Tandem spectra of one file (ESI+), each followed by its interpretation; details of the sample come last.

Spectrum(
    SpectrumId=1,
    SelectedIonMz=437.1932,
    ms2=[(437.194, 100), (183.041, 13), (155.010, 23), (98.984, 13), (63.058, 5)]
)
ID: Best ion formula, uncertain: C24H30NaO6+. This scan alone may not settle the call. Estimated probability 0.70. Eluted at 477 s.
Fragment ions: 437.194 = C24H30NaO6+ (precursor); 183.041 = C10H8NaO2+

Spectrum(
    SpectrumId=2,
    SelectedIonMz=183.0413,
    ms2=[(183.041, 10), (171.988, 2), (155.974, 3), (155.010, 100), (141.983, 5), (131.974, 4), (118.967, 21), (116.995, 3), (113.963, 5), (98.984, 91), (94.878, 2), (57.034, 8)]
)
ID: Ion C5H12O5P+, likely [M+H]+ of C5H11O5P; structure open. Estimated probability 0.83. Eluted at 479 s.
Structure candidates for C5H11O5P [M+H]+, most likely first: ethyl oxiran-2-ylmethyl hydrogen phosphate, CCOP(=O)(O)OCC1CO1 0.20; CCOP1(=O)OCC(CO)O1 (in silico) 0.09; CCOP1(=O)OCC(O)CO1 (in silico) 0.03; other 0.68
Fragment ions: 183.041 = C5H12O5P+ (precursor); 155.010 = C3H8O5P+ (loss of C2H4); 98.984 = H4O4P+ (loss of C5H8O); 57.034 = C3H5O+

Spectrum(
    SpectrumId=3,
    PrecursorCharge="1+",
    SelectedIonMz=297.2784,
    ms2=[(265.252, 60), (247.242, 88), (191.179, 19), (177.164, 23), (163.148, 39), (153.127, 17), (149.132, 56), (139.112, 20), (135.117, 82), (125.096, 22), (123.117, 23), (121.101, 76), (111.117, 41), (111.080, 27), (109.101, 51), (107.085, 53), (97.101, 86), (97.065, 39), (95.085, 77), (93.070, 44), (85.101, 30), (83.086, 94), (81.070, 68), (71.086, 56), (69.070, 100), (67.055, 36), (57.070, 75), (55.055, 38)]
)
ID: A weak lead: FA 18:1 methyl ester, C19H36O2, [M+H]+. Estimated probability 0.65. Eluted at 479 s.
Fragment ions: 265.252 = C18H33O+ (loss of CH4O); 247.242 = C18H31+ (loss of CH6O2); 163.148 = C12H19+; 153.127 = C10H17O+; 149.132 = C11H17+; 139.112 = C9H15O+; 135.117 = C10H15+; 125.096 = C8H13O+; 123.117 = C9H15+; 121.101 = C9H13+; 111.117 = C8H15+; 111.080 = C7H11O+; 109.101 = C8H13+; 107.085 = C8H11+; 97.101 = C7H13+; 97.065 = C6H9O+; 95.085 = C7H11+; 93.070 = C7H9+; 85.101 = C6H13+; 83.086 = C6H11+; 81.070 = C6H9+; 71.086 = C5H11+; 69.070 = C5H9+; 67.055 = C5H7+; 57.070 = C4H9+; 55.055 = C4H7+

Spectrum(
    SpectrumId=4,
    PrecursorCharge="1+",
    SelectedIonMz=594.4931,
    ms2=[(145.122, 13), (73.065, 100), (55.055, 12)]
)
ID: Best ion formula, uncertain: C32H68NO8+. Estimated probability 0.52. Eluted at 480 s.
Structure candidates for C32H64O8 [M+NH4]+, most likely first: 1,6,11,16,21,26,31,36-octaoxacyclotetracontane, C1CCOCCCCOCCCCOCCCCOCCCCOCCCCOCCCCOCCCCOC1 0.32; other 0.68
Fragment ions: 145.122 = C8H17O2+; 73.065 = C4H9O+; 55.055 = C4H7+

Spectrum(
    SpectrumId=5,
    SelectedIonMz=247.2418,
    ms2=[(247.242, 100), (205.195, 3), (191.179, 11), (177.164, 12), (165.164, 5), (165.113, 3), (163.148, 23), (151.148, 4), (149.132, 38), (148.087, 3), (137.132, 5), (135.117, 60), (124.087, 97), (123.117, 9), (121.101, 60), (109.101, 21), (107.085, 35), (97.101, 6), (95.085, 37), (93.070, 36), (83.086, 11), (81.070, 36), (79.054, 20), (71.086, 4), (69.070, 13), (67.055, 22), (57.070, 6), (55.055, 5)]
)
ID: Ion formula C18H31+; adduct and structure open. Estimated probability 1.00. Eluted at 480 s.
Fragment ions: 247.242 = C18H31+ (precursor); 191.179 = C14H23+ (loss of C4H8); 177.164 = C13H21+ (loss of C5H10); 165.164 = C12H21+ (loss of C6H10); 163.148 = C12H19+ (loss of C6H12); 151.148 = C11H19+ (loss of C7H12); 149.132 = C11H17+ (loss of C7H14); 137.132 = C10H17+; 135.117 = C10H15+; 123.117 = C9H15+; 121.101 = C9H13+; 109.101 = C8H13+; 107.085 = C8H11+; 97.101 = C7H13+; 95.085 = C7H11+; 93.070 = C7H9+; 83.086 = C6H11+; 81.070 = C6H9+; 79.054 = C6H7+; 69.070 = C5H9+; 67.055 = C5H7+; 57.070 = C4H9+; 55.055 = C4H7+

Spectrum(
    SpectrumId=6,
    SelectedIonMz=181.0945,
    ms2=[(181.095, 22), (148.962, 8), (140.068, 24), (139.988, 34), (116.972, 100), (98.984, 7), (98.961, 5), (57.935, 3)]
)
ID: Best ion formula, uncertain: C7H14N2NaO2+. Some main peaks are unassigned, so the spectrum may be mixed. Eluted at 484 s.

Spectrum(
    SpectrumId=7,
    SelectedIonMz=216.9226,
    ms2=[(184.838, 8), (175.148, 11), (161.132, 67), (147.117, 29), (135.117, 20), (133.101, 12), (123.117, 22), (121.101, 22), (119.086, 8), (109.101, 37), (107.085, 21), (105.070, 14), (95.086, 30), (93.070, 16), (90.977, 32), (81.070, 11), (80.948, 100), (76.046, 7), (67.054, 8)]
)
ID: Probably not a sample metabolite as such: salt cluster ion, C2O2ClF3Na3+. This scan alone may not settle the call. Estimated probability 0.95. Eluted at 486 s.

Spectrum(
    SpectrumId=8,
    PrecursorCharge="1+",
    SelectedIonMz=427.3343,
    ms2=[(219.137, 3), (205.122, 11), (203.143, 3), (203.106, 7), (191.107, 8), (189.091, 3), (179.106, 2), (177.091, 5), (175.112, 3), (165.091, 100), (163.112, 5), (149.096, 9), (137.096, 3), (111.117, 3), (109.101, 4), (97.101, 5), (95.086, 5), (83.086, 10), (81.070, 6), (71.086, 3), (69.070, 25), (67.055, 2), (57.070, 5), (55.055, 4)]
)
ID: Best ion formula, uncertain: C30H44Na+. Another ion of the same compound would help confirm this. Some main peaks are unassigned, so the spectrum may be mixed. Eluted at 486 s.

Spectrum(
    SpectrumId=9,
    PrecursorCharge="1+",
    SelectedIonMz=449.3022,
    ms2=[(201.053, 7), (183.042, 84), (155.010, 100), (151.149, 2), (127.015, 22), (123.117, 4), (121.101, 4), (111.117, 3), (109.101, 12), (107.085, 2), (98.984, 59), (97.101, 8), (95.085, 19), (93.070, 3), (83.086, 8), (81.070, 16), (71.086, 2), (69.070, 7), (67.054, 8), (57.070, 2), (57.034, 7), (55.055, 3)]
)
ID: A weak lead: LPA O-20:2, C23H45O6P, [M+H]+. Estimated probability 0.66. Eluted at 487 s.
Fragment ions: 201.053 = C5H14O6P+; 183.042 = C5H12O5P+; 155.010 = C3H8O5P+; 127.015 = C2H8O4P+; 123.117 = C9H15+; 109.101 = C8H13+; 98.984 = H4O4P+; 97.101 = C7H13+; 95.085 = C7H11+; 83.086 = C6H11+; 81.070 = C6H9+; 69.070 = C5H9+; 67.054 = C5H7+; 57.034 = C3H5O+

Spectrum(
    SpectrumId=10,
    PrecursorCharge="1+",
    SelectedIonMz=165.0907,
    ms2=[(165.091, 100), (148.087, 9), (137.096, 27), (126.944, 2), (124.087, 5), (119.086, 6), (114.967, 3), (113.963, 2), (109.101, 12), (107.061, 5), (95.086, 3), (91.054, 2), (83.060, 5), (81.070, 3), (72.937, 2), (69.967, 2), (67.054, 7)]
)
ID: Tentatively Duroquinone, CC1=C(C)C(=O)C(C)=C(C)C1=O (C10H12O2, [M+H]+). Estimated probability 0.61. Eluted at 488 s.
Structure candidates for C10H12O2 [M+H]+, most likely first: Duroquinone, CC1=C(C)C(=O)C(C)=C(C)C1=O 0.61; other 0.39
Fragment ions: 165.091 = C10H13O2+ (precursor); 137.096 = C9H13O+ (loss of CO); 119.086 = C9H11+ (loss of CH2O2); 109.101 = C8H13+ (loss of C2O2); 95.086 = C7H11+ (loss of C3H2O2); 91.054 = C7H7+ (loss of C3H6O2); 81.070 = C6H9+ (loss of C4H4O2); 67.054 = C5H7+ (loss of C5H6O2)

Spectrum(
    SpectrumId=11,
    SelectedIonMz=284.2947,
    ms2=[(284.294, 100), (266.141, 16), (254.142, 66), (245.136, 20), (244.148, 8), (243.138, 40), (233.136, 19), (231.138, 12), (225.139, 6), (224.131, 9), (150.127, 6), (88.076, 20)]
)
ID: Ion formula C18H38NO+; adduct and structure open. This scan alone may not settle the call. Some main peaks are unassigned, so the spectrum may be mixed. Eluted at 489 s.

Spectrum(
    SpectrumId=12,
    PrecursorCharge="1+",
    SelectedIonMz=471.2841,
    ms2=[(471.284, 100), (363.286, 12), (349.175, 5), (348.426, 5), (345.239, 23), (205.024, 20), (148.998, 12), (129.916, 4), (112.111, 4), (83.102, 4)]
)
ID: Ion C23H45NaO6P+, likely [M+Na]+ of C23H45O6P; structure open. This scan alone may not settle the call. Estimated probability 0.71. Eluted at 489 s.
Fragment ions: 471.284 = C23H45NaO6P+ (precursor); 363.286 = C21H40NaO3+; 349.175 = C14H31NaO6P+; 205.024 = C5H11NaO5P+; 148.998 = C2H7NaO4P+

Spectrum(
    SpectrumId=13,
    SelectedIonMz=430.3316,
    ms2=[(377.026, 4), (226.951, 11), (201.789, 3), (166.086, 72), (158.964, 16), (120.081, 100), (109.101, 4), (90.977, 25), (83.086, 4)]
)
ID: A weak lead: FA 18:1 amide of phenylalanine, C27H43NO3, [M+H]+. Estimated probability 0.53. Eluted at 502 s.
Fragment ions: 166.086 = C9H12NO2+; 120.081 = C8H10N+

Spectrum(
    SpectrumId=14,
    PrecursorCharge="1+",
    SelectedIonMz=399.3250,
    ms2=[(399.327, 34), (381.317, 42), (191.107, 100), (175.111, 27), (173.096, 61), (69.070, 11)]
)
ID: Ion C27H43O2+, likely [M+H]+ of C27H42O2; structure open. Likely class: Steroids and steroid derivatives. Estimated probability 0.90. Eluted at 502 s.
Structure candidates for C27H42O2 [M+H]+, most likely first: CC(C)CCCC(C)C1CCC2C3=C(CCC21C)C1(C)CCC(O)CC1=CC3=O 0.44; CC1=C(C=CC2=CCCC3(C)C2CCC3C(C)CCCC(C)C)CC(O)CC1=O 0.06; other 0.50
Fragment ions: 399.327 = C27H43O2+ (precursor); 191.107 = C12H15O2+; 175.111 = C12H15O+; 173.096 = C12H13O+; 69.070 = C5H9+

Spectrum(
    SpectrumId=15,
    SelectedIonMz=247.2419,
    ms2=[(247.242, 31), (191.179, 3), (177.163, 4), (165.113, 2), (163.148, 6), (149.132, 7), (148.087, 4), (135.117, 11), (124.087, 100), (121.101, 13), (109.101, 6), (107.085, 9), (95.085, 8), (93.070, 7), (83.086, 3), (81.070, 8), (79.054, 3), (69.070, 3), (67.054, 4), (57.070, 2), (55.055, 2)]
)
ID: Ion formula C18H31+; adduct and structure open. Some main peaks are unassigned, so the spectrum may be mixed. Eluted at 503 s.

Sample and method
Source given for the study: environmental samples
Mass spectrometer: Q Exactive
Method: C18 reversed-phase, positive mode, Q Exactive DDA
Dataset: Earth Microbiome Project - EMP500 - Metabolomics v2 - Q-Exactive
